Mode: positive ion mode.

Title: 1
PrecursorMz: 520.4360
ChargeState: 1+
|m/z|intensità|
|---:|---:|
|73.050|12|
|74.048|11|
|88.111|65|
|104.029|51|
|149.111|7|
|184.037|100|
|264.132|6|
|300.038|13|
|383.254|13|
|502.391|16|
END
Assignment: Best ion formula, uncertain: C32H58NO4+. This scan alone may not settle the call. Much of the strong signal is not assigned to this ion. Elutes at 3243 s.

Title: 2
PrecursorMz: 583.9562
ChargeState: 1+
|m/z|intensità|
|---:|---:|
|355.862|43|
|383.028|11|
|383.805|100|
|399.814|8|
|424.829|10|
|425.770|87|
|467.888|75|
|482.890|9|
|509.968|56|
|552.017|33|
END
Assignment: Reads as inorganic or metal-containing ion. (p = 0.65). Elutes at 3244 s.

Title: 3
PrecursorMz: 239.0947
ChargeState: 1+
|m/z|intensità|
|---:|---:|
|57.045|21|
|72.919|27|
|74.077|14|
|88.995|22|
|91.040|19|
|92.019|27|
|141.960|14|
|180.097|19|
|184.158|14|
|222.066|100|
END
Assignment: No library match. No confident formula. Elutes at 3244 s.

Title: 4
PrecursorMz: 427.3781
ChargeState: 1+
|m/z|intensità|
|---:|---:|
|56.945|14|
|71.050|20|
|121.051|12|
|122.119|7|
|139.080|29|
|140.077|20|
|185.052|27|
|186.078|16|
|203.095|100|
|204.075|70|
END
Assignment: Ion formula C26H51O4+; adduct and structure open. This scan alone may not settle the call. Much of the strong signal is not assigned to this ion. Elutes at 3244 s.

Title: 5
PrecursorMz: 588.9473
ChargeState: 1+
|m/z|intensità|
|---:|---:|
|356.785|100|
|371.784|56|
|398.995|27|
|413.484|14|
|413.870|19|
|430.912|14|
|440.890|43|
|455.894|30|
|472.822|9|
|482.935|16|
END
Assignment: Reads as inorganic or metal-containing ion. (p = 0.65). Elutes at 3244 s.

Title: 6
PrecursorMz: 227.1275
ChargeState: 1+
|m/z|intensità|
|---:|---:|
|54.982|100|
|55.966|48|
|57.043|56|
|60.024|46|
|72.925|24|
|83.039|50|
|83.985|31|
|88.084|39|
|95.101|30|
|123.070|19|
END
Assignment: Ion formula C12H19O4+; adduct and structure open. This scan alone may not settle the call. Much of the strong signal is not assigned to this ion. Elutes at 3244 s.

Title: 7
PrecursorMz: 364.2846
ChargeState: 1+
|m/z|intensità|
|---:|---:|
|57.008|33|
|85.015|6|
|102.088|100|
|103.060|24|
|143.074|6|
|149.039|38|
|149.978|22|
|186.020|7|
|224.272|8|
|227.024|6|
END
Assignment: Best ion formula, uncertain: C22H38NO3+. Much of the strong signal is not assigned to this ion. Elutes at 3245 s.

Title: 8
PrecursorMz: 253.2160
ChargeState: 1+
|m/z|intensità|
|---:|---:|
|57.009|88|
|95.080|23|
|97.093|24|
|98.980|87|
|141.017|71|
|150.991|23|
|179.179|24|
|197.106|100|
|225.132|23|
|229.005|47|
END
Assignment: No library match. No confident formula. Elutes at 3245 s.

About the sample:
Species: Homo sapiens
Acquired on: Orbitrap Eclipse
Material: plasma (NIST SRM 1950 reference material)
Method: MS/MS in quadrupole linear ion trap
Study: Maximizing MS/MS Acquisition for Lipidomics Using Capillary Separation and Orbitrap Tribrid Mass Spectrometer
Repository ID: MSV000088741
